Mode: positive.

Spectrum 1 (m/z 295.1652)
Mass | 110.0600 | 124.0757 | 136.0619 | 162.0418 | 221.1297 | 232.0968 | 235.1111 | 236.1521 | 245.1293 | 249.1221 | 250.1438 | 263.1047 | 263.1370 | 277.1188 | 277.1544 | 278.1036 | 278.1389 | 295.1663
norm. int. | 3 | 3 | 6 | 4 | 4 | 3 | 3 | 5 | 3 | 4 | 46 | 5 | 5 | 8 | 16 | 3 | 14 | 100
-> By mass alone: 136.0619 C5H6N5+, 124.0757 C7H10NO+, 110.0600 C6H8NO+. Elutes at 3.2 min.

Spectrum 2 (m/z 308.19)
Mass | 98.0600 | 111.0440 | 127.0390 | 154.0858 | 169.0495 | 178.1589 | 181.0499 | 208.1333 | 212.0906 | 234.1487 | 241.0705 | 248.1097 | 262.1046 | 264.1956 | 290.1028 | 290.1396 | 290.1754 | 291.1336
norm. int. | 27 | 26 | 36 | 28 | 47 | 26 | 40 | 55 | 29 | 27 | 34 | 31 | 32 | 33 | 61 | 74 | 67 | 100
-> By mass alone: 98.0600 C5H8NO+. Elutes at 3.2 min.

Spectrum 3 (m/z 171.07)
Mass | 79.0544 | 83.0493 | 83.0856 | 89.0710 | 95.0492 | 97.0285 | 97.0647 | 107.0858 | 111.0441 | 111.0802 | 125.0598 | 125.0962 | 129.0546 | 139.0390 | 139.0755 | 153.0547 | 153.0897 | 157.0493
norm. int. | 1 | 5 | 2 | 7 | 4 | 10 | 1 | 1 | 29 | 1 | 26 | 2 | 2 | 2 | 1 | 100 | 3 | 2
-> Not annotated. Elutes at 3.2 min.

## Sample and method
Source given for the study: environmental samples
Instrument: Q Exactive
Sample: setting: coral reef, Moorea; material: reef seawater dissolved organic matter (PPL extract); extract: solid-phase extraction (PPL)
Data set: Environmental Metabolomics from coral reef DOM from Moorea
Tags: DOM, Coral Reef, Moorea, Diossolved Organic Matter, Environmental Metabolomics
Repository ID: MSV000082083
